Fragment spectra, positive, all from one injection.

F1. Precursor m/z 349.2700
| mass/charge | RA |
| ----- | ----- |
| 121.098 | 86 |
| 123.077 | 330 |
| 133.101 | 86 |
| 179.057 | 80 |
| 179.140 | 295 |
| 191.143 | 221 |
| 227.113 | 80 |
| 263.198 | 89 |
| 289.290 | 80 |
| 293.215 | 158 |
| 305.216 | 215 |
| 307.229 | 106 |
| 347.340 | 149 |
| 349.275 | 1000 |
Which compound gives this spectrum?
Formula: undetermined. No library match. tR 463 s.

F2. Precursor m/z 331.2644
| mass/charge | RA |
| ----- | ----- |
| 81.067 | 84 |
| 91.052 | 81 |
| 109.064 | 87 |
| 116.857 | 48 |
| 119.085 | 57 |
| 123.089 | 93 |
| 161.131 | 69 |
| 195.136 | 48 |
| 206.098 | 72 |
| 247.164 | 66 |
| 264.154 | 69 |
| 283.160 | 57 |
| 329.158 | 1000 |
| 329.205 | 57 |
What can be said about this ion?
Ion formula probably C22H35O2+. This spectrum alone may not be enough to confirm it. Much of the strong signal is not assigned to this ion. tR 602 s.

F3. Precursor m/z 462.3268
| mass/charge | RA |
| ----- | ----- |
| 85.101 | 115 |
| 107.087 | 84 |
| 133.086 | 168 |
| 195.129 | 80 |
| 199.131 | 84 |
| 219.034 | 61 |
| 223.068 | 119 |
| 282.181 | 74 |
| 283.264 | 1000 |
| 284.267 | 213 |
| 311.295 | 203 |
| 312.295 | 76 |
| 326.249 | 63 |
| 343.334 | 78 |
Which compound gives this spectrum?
By mass alone: 133.086 C6H13O3+, 85.101 C6H13+. Often a marker: 133.086 (polyethylene glycol unit); isomers are possible. Formula: undetermined. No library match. tR 475 s.

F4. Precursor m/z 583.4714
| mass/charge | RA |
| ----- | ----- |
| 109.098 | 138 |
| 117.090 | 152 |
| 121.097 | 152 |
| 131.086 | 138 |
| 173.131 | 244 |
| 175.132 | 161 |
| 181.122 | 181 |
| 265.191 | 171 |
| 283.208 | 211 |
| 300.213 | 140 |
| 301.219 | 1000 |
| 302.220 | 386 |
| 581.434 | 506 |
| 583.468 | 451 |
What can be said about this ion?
Ion formula probably C38H63O4+. tR 521 s.

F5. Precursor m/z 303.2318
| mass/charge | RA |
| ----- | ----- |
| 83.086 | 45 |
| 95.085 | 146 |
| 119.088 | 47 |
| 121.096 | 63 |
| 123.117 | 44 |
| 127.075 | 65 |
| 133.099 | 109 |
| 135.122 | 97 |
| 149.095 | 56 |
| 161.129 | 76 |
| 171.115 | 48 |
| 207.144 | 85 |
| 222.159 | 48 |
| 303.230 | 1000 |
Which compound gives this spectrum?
Composition C20H31O2+; not identified further. tR 421 s.

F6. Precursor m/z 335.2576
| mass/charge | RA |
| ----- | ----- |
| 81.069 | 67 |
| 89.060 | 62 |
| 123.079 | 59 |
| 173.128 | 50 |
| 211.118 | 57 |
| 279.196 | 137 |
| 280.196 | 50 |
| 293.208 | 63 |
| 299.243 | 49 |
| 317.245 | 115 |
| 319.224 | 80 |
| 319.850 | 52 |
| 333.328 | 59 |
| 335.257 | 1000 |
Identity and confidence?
Composition C21H35O3+; not identified further. tR 430 s.

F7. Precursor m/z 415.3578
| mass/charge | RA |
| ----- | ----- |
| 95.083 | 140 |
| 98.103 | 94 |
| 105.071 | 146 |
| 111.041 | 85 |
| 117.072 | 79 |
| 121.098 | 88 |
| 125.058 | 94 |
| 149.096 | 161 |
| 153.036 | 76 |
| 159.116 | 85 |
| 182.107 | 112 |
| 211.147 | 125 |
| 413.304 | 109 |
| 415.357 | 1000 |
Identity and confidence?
Ion formula probably C28H47O2+. tR 497 s.

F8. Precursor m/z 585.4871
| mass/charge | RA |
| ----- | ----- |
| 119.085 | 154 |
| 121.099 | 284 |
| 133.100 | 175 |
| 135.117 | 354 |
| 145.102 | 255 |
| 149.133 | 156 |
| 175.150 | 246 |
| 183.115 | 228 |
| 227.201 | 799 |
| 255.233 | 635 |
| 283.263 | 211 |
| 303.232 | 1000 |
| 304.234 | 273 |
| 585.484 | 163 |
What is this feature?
Ion formula probably C38H65O4+. A better scan would help confirm this. tR 576 s.

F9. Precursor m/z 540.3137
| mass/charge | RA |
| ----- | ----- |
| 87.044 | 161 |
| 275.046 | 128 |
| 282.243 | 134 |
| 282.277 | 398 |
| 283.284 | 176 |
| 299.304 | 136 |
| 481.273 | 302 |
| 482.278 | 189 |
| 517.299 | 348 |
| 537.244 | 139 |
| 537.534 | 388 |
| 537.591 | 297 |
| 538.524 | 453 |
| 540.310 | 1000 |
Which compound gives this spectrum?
By mass alone: 87.044 C4H7O2+. Formula: undetermined. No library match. tR 565 s.

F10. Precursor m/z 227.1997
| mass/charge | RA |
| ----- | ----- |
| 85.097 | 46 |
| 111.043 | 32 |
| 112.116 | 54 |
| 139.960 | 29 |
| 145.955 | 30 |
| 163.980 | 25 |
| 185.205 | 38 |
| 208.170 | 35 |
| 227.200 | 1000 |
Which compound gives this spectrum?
Composition C14H27O2+; not identified further. A better scan would help confirm this. tR 535 s.

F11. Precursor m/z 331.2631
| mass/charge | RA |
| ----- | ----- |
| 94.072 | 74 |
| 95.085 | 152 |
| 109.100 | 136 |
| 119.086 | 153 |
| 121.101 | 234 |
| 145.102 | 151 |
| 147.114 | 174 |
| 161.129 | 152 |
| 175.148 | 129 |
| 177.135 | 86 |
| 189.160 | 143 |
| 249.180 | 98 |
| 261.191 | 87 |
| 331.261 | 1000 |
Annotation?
By mass alone: 121.101 C9H13+, 95.085 C7H11+. Formula: undetermined. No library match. tR 439 s.

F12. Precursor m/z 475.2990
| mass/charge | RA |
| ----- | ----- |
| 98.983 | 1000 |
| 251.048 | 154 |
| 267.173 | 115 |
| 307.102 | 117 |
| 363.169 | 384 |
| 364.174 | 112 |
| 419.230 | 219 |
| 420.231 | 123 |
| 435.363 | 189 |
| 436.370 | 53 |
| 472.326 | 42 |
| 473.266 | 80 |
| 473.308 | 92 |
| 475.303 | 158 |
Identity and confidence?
Ion formula probably C28H44O4P+. A better scan would help confirm this. tR 539 s.
Assigned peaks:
- 363.169 C20H28O4P+ loss of C8H16
- 267.173 C19H23O+
- 98.983 H4O4P+

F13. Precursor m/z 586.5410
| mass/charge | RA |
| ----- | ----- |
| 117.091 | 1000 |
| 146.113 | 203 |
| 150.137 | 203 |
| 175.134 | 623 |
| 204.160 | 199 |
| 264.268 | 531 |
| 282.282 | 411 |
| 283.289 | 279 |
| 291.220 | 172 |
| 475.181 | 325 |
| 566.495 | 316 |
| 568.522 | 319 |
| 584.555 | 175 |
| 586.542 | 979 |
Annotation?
Ion formula probably C35H72NO5+. tR 542 s.

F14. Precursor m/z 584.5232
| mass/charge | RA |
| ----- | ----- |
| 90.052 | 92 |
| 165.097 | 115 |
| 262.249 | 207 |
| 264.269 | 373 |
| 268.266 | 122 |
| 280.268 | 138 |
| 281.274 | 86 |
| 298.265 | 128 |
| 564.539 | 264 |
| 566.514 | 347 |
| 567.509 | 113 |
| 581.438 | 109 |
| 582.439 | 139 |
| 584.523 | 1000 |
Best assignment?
Ion formula probably C35H70NO5+. tR 526 s.

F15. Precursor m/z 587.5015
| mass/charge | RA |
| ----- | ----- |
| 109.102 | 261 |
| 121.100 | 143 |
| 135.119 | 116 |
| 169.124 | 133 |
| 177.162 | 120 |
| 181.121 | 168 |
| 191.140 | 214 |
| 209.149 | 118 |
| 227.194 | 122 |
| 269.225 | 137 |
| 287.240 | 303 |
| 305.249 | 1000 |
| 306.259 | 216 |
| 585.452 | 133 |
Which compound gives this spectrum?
Ion formula probably C38H67O4+. A better scan would help confirm this. tR 601 s.

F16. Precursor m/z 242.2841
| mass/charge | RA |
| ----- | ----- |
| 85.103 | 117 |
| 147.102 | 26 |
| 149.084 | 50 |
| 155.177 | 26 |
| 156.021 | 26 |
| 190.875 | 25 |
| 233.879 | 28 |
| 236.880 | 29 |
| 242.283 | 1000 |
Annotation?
Composition C16H36N+; not identified further. tR 508 s.

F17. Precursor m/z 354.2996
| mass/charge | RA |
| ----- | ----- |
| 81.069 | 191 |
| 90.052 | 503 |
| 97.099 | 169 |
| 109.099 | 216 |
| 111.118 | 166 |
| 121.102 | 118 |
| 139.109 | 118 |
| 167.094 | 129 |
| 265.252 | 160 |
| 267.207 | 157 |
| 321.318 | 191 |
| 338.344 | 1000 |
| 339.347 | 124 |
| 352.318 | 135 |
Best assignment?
Composition C21H40NO3+; not identified further. A better scan would help confirm this. Much of the strong signal is not assigned to this ion. tR 424 s.

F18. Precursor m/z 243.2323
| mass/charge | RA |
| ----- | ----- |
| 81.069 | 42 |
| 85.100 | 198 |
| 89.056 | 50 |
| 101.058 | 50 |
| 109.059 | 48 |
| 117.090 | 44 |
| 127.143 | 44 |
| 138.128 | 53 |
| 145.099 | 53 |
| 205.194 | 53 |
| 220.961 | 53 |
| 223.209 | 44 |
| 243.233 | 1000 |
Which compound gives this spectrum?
Tentatively the lipid FA 15:0 (C15H30O2, [M+H]+). tR 429 s.

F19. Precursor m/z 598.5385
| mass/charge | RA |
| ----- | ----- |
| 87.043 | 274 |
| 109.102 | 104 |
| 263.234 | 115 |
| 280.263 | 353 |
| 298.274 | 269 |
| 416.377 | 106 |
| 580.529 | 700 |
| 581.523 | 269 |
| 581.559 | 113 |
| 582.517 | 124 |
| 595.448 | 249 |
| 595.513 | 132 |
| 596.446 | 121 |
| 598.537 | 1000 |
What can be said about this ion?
Ion formula probably C36H72NO5+. A better scan would help confirm this. tR 564 s.

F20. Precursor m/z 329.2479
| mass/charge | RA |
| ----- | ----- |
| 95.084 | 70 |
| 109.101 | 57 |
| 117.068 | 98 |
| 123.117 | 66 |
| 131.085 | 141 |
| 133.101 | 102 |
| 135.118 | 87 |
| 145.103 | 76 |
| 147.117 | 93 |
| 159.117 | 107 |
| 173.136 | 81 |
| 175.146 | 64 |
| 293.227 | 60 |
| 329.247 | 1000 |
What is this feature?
Composition C22H33O2+; not identified further. tR 426 s.

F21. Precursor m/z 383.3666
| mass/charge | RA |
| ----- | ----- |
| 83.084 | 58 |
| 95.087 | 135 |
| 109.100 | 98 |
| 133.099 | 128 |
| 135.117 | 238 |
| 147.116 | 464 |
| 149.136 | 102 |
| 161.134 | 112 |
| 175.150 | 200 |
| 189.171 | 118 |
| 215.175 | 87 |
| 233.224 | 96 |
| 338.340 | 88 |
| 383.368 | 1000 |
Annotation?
By mass alone: 147.116 C11H15+, 109.100 C8H13+. Formula: undetermined. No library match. tR 592 s.

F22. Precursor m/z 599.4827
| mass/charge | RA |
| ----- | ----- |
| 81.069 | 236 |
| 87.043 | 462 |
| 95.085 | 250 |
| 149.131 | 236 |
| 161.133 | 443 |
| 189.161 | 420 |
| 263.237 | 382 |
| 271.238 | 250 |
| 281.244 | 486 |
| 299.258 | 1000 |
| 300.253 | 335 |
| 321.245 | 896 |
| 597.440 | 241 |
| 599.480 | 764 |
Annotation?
By mass alone: 95.085 C7H11+. Formula: undetermined. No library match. tR 570 s.

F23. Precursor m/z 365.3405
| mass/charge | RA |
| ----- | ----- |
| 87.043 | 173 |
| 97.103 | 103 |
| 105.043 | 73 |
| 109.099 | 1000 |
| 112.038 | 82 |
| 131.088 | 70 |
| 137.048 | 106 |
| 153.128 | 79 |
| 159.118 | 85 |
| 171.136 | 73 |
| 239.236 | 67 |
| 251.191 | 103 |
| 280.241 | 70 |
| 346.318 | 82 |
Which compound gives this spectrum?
Ion formula probably C24H45O2+. A better scan would help confirm this. Much of the strong signal is not assigned to this ion. tR 467 s.

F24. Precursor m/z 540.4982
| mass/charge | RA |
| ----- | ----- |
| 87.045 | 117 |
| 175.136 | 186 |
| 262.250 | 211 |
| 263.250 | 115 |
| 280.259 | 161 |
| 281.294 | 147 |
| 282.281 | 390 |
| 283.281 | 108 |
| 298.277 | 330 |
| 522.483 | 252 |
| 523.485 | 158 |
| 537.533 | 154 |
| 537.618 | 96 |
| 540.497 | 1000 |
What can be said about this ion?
Ion formula probably C33H66NO4+. tR 530 s.

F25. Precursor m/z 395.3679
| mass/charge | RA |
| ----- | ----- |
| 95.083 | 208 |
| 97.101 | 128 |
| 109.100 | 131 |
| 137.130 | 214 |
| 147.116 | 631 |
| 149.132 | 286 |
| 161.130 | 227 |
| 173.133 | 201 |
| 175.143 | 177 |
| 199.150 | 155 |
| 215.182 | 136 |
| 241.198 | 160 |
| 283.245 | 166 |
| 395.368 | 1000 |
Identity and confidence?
Ion formula probably C29H47+. tR 578 s.

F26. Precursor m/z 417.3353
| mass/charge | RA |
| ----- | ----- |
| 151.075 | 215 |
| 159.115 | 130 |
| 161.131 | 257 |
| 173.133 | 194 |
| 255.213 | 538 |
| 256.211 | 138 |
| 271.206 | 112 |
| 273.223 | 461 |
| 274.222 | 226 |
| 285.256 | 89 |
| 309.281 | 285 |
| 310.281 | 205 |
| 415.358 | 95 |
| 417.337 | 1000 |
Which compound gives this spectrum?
Ion formula probably C27H45O3+. tR 466 s.

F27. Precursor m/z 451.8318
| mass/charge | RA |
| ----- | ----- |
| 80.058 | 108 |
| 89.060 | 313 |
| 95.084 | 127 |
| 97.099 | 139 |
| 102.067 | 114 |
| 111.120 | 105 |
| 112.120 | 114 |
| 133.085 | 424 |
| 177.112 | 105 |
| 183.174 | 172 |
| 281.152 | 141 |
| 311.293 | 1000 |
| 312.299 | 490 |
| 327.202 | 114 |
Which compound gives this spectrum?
By mass alone: 89.060 C4H9O2+. Often a marker: 89.060 (polyethylene glycol unit); isomers are possible. Formula: undetermined. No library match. tR 475 s.

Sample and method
Source: Homo sapiens
Mass spectrometer: maXis impact HD
Sample: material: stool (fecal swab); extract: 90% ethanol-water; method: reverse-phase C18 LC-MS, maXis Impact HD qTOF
Study: American Gut Phase 1 - Metabolomics
